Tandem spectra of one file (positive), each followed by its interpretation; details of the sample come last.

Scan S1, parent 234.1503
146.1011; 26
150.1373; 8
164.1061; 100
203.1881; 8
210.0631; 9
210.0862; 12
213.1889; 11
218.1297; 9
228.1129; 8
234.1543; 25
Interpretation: Composition C14H20NO2+; not identified further. This scan alone may not settle the call. Elutes at 174 s.

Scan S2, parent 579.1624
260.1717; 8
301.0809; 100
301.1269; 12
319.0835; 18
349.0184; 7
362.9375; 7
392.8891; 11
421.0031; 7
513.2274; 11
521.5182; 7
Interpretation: Ion formula probably C36H30NaO2P2+. This scan alone may not settle the call. Some main peaks are unassigned, so the spectrum may be mixed. Elutes at 174 s.

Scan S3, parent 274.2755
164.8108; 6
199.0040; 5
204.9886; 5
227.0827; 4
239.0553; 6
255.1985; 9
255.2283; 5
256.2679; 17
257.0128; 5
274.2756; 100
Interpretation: Ion formula probably C16H36NO2+. This scan alone may not settle the call. Elutes at 177 s.

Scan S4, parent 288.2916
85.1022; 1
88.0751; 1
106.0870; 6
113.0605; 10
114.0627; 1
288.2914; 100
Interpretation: Composition C17H38NO2+; not identified further. Elutes at 179 s.

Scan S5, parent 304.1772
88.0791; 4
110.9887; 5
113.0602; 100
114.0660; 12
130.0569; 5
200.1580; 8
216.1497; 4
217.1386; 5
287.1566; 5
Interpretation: [M+NH4]+ of C14H22O6; best candidate, uncertain: C=C(C)C(=O)OCCOCCOCCOC(=O)C(=C)C. This scan alone may not settle the call. Elutes at 180 s.
Chance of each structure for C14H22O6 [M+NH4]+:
- 0.68 C=C(C)C(=O)OCCOCCOCCOC(=O)C(=C)C
- 0.32 none of these

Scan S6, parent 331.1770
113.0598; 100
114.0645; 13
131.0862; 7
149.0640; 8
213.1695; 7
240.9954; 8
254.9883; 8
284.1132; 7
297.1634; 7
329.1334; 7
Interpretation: Ion formula probably C16H27O7+. This ion alone may not settle the call. Elutes at 180 s.

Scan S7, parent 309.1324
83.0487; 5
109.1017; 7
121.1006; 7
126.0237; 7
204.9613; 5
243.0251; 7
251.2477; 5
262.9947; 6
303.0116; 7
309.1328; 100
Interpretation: Ion formula probably C14H22NaO6+. This ion alone may not settle the call. Elutes at 182 s.

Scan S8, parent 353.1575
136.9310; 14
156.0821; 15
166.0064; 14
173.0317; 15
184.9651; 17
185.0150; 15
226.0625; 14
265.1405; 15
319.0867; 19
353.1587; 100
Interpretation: Ion formula probably C16H26NaO7+. This ion alone may not settle the call. Some main peaks are unassigned, so the spectrum may be mixed. Elutes at 182 s.

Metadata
Species: Mus musculus
MS platform: maXis
Study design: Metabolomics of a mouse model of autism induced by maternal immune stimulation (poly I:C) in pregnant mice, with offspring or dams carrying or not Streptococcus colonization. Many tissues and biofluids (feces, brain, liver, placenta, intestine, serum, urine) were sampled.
This injection: material: fetal brain; treatment: poly I:C, no Streptococcus
Dataset: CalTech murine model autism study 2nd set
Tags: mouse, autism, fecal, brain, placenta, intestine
